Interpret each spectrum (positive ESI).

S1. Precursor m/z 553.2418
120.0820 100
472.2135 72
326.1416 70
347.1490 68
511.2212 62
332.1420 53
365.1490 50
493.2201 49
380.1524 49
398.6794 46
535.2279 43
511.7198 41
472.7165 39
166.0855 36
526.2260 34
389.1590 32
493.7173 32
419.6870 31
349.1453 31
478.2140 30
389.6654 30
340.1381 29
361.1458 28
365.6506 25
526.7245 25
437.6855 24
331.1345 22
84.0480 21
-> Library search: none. Formula: undetermined. Mass differences fit C2H5NO2 to 478.2140. Retention time: 4.7 min.

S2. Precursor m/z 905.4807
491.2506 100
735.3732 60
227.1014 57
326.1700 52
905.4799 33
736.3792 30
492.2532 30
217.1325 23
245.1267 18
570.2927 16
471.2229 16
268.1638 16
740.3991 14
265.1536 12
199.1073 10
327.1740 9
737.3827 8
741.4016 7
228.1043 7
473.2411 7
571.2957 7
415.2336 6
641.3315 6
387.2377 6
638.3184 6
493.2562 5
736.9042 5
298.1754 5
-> Best ion formula, uncertain: C46H65N8O11+. This scan alone may not settle the call. Estimated probability 0.66. Retention time: 4.8 min.
Structure candidates for C46H64N8O11 [M+H]+, most likely first: CC(NC(=O)C(N)C(C)C)C(=O)N1CCCC1C(=O)NC(Cc1ccccc1)C(=O)N1CCCC1C(=O)NC(CCC(=O)O)C(=O)NC(C(=O)NC(Cc1ccccc1)C(=O)O)C(C)C: 0.48; none of these: 0.52

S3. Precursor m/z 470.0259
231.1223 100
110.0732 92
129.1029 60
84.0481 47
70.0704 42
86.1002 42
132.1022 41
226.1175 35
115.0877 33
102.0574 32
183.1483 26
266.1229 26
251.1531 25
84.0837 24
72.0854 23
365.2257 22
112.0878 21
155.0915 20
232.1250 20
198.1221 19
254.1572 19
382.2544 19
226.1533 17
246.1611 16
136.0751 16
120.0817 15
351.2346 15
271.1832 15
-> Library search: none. Formula: undetermined. Low-mass fragments fit 115.0877 C5H11N2O+. Retention time: 4.7 min.

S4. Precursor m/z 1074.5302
1074.5295 100 precursor
491.2508 5
735.3749 4
1052.5485 3
1053.5480 2
927.4636 2
736.3770 2
227.1014 2
326.1716 2
492.2549 1
810.3815 1
806.4103 1
471.2227 1
562.3054 1
887.4732 1
909.4498 1
737.3774 1
807.4093 1
928.4713 1 C49H63N9NaO8+
1054.5557 1
570.2919 1
217.1307 1
757.3536 1
265.1561 1
888.4674 1
473.2396 1
245.1263 1
-> [M+Na]+ of C55H73N9O12; a weak lead is CC(NC(=O)C(NC(=O)C(N)Cc1ccccc1)C(C)C)C(=O)N1CCCC1C(=O)NC(Cc1ccccc1)C(=O)N1CCCC1C(=O)NC(CCC(=O)O)C(=O)NC(C(=O)NC(Cc1ccccc1)C(=O)O)C(C)C or something close to it. This ion alone may not settle the call. Estimated probability 0.51. Retention time: 5.1 min.

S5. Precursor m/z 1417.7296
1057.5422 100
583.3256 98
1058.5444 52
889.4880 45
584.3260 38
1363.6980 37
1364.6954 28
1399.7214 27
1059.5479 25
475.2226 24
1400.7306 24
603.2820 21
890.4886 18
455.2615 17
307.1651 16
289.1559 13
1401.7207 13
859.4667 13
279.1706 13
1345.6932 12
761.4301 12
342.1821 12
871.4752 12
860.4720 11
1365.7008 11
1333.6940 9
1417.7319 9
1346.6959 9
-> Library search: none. Formula: undetermined. Mass differences fit H2O to 1399.7214, 3 H2O to 1363.6980. Retention time: 4.8 min.

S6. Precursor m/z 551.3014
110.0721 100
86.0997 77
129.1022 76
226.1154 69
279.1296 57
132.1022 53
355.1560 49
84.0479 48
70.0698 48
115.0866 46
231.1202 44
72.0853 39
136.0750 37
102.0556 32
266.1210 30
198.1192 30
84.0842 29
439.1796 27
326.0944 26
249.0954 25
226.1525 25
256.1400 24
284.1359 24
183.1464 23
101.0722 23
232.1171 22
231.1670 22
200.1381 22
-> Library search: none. Formula: undetermined. Low-mass fragments fit 115.0866 C5H11N2O+, 102.0556 C4H8NO2+, 101.0722 C4H9N2O+. Retention time: 4.3 min.

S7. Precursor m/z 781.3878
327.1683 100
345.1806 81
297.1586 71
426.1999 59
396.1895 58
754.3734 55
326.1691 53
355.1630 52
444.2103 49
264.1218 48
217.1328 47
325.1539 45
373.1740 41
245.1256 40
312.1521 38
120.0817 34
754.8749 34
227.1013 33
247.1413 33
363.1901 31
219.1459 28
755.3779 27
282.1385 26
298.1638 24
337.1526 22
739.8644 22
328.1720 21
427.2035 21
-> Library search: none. Formula: undetermined. Retention time: 4.6 min.

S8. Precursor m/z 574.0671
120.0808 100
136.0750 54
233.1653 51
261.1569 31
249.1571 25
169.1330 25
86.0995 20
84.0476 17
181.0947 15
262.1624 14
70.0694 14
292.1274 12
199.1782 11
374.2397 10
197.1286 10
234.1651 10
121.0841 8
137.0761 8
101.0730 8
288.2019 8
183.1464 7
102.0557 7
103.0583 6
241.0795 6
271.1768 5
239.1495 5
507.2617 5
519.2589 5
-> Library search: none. Formula: undetermined. Low-mass fragments fit 102.0557 C4H8NO2+, 101.0730 C4H9N2O+. Retention time: 5.4 min.

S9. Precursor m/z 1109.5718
548.2736 100
792.3955 89
1109.5710 83 precursor
326.1704 54
793.3987 39
570.2941 28
549.2771 28
471.2237 26
227.1005 25
887.4724 24
863.4325 22
245.1263 17
473.2385 17
864.4344 15
562.3058 14
788.4022 13
888.4729 12
217.1324 11
794.4019 10
247.1424 10
445.2442 10
571.2964 9
1034.5383 9 C55H72N9O11+ loss of C2H5NO2
327.1738 9
318.1802 8
717.3669 8
415.2351 8
120.0821 8 C8H10N+
-> Best ion formula, uncertain: C57H77N10O13+. Estimated probability 0.69. Retention time: 5.0 min.
Structure candidates for C57H76N10O13 [M+H]+, most likely first: CC(NC(=O)C(NC(=O)C(N)Cc1ccccc1)C(C)C)C(=O)N1CCCC1C(=O)NC(Cc1ccccc1)C(=O)N1CCCC1C(=O)NC(CCC(=O)O)C(=O)NC(C(=O)NC(Cc1ccccc1)C(=O)NCC(=O)O)C(C)C: 0.15; none of these: 0.85

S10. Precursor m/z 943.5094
943.5084 100 precursor
812.4143 55
585.2872 51
244.0903 40
471.2184 35
358.1334 31
229.1167 30
228.1323 30
699.3284 28
795.3910 28
357.1748 27
456.2434 26
813.4152 25
682.3036 24
567.2759 20
201.1220 17
584.3018 17
586.2887 16
794.4041 15
715.3951 14
602.3132 14
796.3922 14
342.1987 14
926.4841 13 C41H68N9O15+ loss of NH3
568.2645 13
472.2127 12
324.1884 11
200.1378 10
-> Best ion formula, uncertain: C41H71N10O15+. Estimated probability 0.67. Retention time: 4.3 min.

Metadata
Source given for the study: food metagenome
Mass spectrometer: maXis
Material: food and beverage
Extract: ethanol
Method: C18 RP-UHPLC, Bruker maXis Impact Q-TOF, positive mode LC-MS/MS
Dataset: Global Foodomics dataset 3500
